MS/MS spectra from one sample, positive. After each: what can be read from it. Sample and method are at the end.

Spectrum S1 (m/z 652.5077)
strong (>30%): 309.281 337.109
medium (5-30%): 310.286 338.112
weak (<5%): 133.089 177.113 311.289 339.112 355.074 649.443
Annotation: The ion is C34H70NO10+. Retention time: 510 s.

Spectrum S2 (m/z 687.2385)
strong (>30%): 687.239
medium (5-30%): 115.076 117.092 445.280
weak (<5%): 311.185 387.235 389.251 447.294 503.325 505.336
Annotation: Formula candidates: C27H43O20+ (score 0.47, explains 74%). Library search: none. Retention time: 546 s.

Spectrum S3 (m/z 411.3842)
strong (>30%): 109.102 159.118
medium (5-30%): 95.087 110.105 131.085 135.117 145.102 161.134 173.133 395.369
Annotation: Likely formula C26H50O3 ([M+H]+, ion C26H51O3+). This scan alone may not settle the call. Retention time: 557 s.
Peak assignments: m/z 173.133 C13H17+ | m/z 161.134 C12H17+ | m/z 159.118 C12H15+ | m/z 145.102 C11H13+ | m/z 135.117 C10H15+ | m/z 131.085 C10H11+ | m/z 109.102 C8H13+ | m/z 95.087 C7H11+

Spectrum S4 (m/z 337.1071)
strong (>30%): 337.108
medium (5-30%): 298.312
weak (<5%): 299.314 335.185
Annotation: Best ion formula, uncertain: C18H18NaO5+. This scan alone may not settle the call. Retention time: 545 s.

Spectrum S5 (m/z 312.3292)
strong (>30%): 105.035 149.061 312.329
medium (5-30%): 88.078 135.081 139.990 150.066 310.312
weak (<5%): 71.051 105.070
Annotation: The ion is C20H42NO+. This scan alone may not settle the call. Some main peaks are unassigned, so the spectrum may be mixed. Retention time: 535 s.

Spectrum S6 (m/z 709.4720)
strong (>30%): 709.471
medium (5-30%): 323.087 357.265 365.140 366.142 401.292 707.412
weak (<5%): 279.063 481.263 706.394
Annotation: Formula candidates: C43H65O8+ (score 0.17, explains 79%). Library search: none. Retention time: 518 s.

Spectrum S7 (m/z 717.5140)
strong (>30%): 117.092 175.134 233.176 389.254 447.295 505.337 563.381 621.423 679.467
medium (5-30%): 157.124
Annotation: No confident formula. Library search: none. Retention time: 552 s.

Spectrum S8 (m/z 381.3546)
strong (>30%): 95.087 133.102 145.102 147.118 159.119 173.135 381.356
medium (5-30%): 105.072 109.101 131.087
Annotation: Likely formula C28H48O2 ([M+H-2H2O]+, ion C28H45+). Retention time: 539 s.
Peak assignments: m/z 381.356 precursor | m/z 173.135 C13H17+ | m/z 159.119 C12H15+ | m/z 147.118 C11H15+ | m/z 145.102 C11H13+ | m/z 133.102 C10H13+ | m/z 131.087 C10H11+ | m/z 109.101 C8H13+ | m/z 105.072 C8H9+ | m/z 95.087 C7H11+

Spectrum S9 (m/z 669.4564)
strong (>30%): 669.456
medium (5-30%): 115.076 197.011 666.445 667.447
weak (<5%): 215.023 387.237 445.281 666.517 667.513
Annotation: Best ion formula, uncertain: C35H67NaO8P+. This ion alone may not settle the call. Retention time: 536 s.

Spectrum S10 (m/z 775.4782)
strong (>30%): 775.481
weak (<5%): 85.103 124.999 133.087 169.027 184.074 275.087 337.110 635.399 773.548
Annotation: Low-mass fragments fit 85.103 C6H13+. No confident formula. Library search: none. Retention time: 522 s.

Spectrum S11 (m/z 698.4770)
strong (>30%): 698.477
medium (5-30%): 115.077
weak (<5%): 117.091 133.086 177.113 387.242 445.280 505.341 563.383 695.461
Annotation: Likely formula C38H68NO8P ([M+H]+, ion C38H69NO8P+). This scan alone may not settle the call. Retention time: 549 s.
Peak assignments: m/z 698.477 precursor | m/z 117.091 C6H13O2+ | m/z 115.077 C6H11O2+

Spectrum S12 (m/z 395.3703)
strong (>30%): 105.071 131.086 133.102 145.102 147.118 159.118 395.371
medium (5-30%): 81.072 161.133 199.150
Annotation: Best ion formula, uncertain: C29H47+. Likely class: Steroids and steroid derivatives. Retention time: 554 s.
Peak assignments: m/z 395.371 precursor | m/z 199.150 C15H19+ | m/z 161.133 C12H17+ | m/z 159.118 C12H15+ | m/z 147.118 C11H15+ | m/z 145.102 C11H13+ | m/z 133.102 C10H13+ | m/z 131.086 C10H11+ | m/z 105.071 C8H9+ | m/z 81.072 C6H9+
Ranked candidates: 0.19 Ikshusterol, CCC(CCC(C)C1CCC2C3C(O)C=C4CC(O)CCC4(C)C3CCC12C)C(C)C as [M+H-2H2O]+ | 0.04 Stigmast-4-ene-3,6-diol, CCC(CCC(C)C1CCC2C3CC(O)C4=CC(O)CCC4(C)C3CCC12C)C(C)C as [M+H-2H2O]+ | 0.04 CCC(CCC(C)C1CCC2C3C=CC4=CC=CCC4(C)C3CCC12C)C(C)C as [M+H]+ | 0.73 other

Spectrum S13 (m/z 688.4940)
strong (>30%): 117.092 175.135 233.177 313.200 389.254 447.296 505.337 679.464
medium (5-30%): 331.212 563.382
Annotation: Best ion formula, uncertain: C37H70NO10+. Retention time: 539 s.
Peak assignments: m/z 563.382 C29H55O10+ | m/z 505.337 C26H49O9+ | m/z 447.296 C23H43O8+ | m/z 389.254 C20H37O7+ | m/z 331.212 C17H31O6+ | m/z 313.200 C17H29O5+ | m/z 233.177 C12H25O4+ | m/z 175.135 C9H19O3+ | m/z 117.092 C6H13O2+

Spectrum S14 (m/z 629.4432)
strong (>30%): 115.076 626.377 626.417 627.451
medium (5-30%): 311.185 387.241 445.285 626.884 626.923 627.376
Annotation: No confident formula. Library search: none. Retention time: 525 s.

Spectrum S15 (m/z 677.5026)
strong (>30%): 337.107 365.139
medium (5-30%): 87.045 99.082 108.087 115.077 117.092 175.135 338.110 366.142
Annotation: Low-mass fragments fit 99.082 C6H11O+, 87.045 C4H7O2+. No confident formula. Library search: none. Retention time: 541 s.

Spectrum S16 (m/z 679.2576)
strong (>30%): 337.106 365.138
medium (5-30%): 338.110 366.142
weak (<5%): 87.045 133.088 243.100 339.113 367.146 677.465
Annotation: Formula candidates: C40H39O10+ (score 0.19, explains 93%). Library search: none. Retention time: 554 s.

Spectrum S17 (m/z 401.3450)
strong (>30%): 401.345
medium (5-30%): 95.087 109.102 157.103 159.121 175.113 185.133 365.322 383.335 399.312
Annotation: Likely formula C27H44O2 ([M+H]+, ion C27H45O2+). Likely class: Steroids and steroid derivatives. This scan alone may not settle the call. Retention time: 536 s.
Peak assignments: m/z 401.345 precursor | m/z 383.335 C27H43O+ | m/z 365.322 C27H41+ | m/z 185.133 C14H17+ | m/z 175.113 C12H15O+ | m/z 157.103 C12H13+ | m/z 109.102 C8H13+ | m/z 95.087 C7H11+
Ranked candidates for C27H44O2 [M+H]+: 0.38 7-Oxocholesterol, CC(C)CCCC(C)C1CCC2C3C(=O)C=C4CC(O)CCC4(C)C3CCC12C | 0.07 CC(C)CCCC(C)C1CCC2C3C(=O)C=C4CCCC(O)C4(C)C3CCC12C | 0.07 alfacalcidol, C=C1C(=CC=C2CCCC3(C)C2CCC3C(C)CCCC(C)C)CC(O)CC1O | 0.06 CCCCCCCCC1CCC2C3C(=O)C=C4CC(O)CCC4(C)C3CCC12C | 0.42 other

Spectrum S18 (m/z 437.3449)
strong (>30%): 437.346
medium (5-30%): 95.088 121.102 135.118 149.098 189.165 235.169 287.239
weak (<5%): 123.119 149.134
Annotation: Best ion formula, uncertain: C30H45O2+. Retention time: 535 s.
Peak assignments: m/z 437.346 precursor | m/z 287.239 C20H31O+ | m/z 235.169 C15H23O2+ | m/z 189.165 C14H21+ | m/z 149.134 C11H17+ | m/z 149.098 C10H13O+ | m/z 135.118 C10H15+ | m/z 123.119 C9H15+ | m/z 121.102 C9H13+

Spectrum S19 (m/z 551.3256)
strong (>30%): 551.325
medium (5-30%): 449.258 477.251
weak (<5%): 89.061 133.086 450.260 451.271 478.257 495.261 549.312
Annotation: Likely formula C33H43FN2O4 ([M+H]+, ion C33H44FN2O4+). This scan alone may not settle the call. Retention time: 507 s.
Peak assignments: m/z 551.325 precursor | m/z 495.261 C29H36FN2O4+ | m/z 477.251 C29H34FN2O3+
Ranked candidates for C33H43FN2O4 [M+H]+: 0.27 Cc1nc2c(cc(C3CCC(C)(C)CC3)n2C)c(-c2cc(F)c3c(c2C)CCCO3)c1C(OC(C)(C)C)C(=O)O | 0.73 other

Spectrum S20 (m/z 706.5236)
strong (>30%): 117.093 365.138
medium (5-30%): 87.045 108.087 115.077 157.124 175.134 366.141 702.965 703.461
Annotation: Low-mass fragments fit 87.045 C4H7O2+. No confident formula. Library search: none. Retention time: 553 s.

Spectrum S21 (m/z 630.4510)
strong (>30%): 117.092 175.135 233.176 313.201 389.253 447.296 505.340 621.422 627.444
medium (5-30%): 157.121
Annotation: Best ion formula, uncertain: C32H65NNaO9+. This ion alone may not settle the call. Retention time: 514 s.
Peak assignments: m/z 233.176 C12H25O4+ | m/z 175.135 C9H19O3+ | m/z 157.121 C9H17O2+ | m/z 117.092 C6H13O2+

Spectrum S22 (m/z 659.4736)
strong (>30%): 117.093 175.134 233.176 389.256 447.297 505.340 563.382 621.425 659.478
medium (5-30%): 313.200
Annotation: Formula candidates: C36H67O10+ (score 0.20, explains 84%). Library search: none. Retention time: 529 s.

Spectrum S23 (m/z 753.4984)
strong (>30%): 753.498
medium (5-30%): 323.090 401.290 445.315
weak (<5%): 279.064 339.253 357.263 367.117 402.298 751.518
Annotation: No confident formula. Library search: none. Retention time: 518 s.

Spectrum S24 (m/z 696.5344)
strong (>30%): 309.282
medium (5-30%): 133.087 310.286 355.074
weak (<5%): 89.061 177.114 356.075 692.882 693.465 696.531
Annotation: Tentatively CCCCCCCCC=CCCCCCCCC(=O)OCCOCCOCCOCCOCCOCCOCCOCCOCCO or a related isomer (C36H70O11, [M+NH4]+). Retention time: 509 s.
Peak assignments: m/z 696.531 precursor | m/z 309.282 C20H37O2+ | m/z 133.087 C6H13O3+ | m/z 89.061 C4H9O2+
Ranked candidates for C36H70O11 [M+NH4]+: 0.55 CCCCCCCCC=CCCCCCCCC(=O)OCCOCCOCCOCCOCCOCCOCCOCCOCCO | 0.45 other

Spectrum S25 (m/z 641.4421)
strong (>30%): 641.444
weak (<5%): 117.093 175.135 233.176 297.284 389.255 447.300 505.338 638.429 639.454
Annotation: No confident formula. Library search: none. Retention time: 515 s.

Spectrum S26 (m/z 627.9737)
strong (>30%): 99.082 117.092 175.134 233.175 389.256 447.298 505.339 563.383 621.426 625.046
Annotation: No confident formula. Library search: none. Retention time: 517 s.

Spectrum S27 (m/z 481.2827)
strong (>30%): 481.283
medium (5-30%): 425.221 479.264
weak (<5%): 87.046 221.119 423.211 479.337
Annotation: Best ion formula, uncertain: C32H37N2O2+. This scan alone may not settle the call. Retention time: 496 s.
Peak assignments: m/z 481.283 precursor | m/z 425.221 C28H29N2O2+ | m/z 423.211 C28H27N2O2+ | m/z 87.046 C4H7O2+
Ranked candidates for C32H36N2O2 [M+H]+: 0.06 4-[4-(4-butoxyanilino)phenyl]-N-(4-butoxyphenyl)aniline, CCCCOc1ccc(Nc2ccc(-c3ccc(Nc4ccc(OCCCC)cc4)cc3)cc2)cc1 | 0.05 CCCCn1c2cc3c(=O)c4c(C)cc(C)cc4n(CCCC)c3cc2c(=O)c2c(C)cc(C)cc21 | 0.03 2,5,9-tributyl-12H-quinolino[2,3-b]acridine-7,14-dione, CCCCc1ccc2[nH]c3cc4c(=O)c5cc(CCCC)ccc5n(CCCC)c4cc3c(=O)c2c1 | 0.86 other

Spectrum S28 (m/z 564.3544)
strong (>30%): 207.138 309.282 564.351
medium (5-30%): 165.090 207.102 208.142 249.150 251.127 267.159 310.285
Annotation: Formula candidates: C31H50NO8+ (score 0.31, explains 76%). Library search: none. Retention time: 512 s.

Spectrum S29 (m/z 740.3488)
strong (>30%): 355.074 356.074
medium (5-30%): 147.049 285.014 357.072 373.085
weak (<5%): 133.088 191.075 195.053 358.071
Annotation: Likely siloxane background ion. This scan alone may not settle the call. Retention time: 502 s.

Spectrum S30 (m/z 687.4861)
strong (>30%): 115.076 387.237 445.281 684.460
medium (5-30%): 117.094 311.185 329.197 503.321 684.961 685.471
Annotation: No confident formula. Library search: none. Retention time: 548 s.

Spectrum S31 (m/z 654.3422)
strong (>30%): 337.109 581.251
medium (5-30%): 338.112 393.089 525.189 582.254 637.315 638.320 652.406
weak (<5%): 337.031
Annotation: Precursor loses NH3 to 637.315. Formula candidates: C40H48NO7+ (score 0.24, explains 86%); C35H48N3O9+ (score 0.22, explains 86%). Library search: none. Retention time: 499 s.

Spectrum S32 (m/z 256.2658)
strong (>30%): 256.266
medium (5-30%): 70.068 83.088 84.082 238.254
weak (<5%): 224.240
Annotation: Best ion formula, uncertain: C16H34NO+. Retention time: 524 s.
Peak assignments: m/z 256.266 precursor | m/z 238.254 C16H32N+ | m/z 224.240 C15H30N+ | m/z 84.082 C5H10N+

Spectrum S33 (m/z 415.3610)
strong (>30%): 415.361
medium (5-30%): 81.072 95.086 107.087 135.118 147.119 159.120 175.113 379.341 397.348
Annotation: Likely formula C28H46O2 ([M+H]+, ion C28H47O2+). Likely class: Steroids and steroid derivatives. Retention time: 550 s.
Peak assignments: m/z 415.361 precursor | m/z 397.348 C28H45O+ | m/z 379.341 C28H43+ | m/z 175.113 C12H15O+ | m/z 135.118 C10H15+ | m/z 107.087 C8H11+ | m/z 95.086 C7H11+

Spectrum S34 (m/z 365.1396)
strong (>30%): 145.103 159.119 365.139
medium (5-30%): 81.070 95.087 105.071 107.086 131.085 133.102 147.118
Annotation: Best ion formula, uncertain: C22H21O5+. Retention time: 526 s.
Peak assignments: m/z 365.139 precursor | m/z 159.119 C12H15+ | m/z 147.118 C11H15+ | m/z 145.103 C11H13+ | m/z 133.102 C10H13+ | m/z 131.085 C10H11+ | m/z 107.086 C8H11+ | m/z 105.071 C8H9+ | m/z 95.087 C7H11+ | m/z 81.070 C6H9+

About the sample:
Sample origin: Homo sapiens
Mass spectrometer: maXis
Study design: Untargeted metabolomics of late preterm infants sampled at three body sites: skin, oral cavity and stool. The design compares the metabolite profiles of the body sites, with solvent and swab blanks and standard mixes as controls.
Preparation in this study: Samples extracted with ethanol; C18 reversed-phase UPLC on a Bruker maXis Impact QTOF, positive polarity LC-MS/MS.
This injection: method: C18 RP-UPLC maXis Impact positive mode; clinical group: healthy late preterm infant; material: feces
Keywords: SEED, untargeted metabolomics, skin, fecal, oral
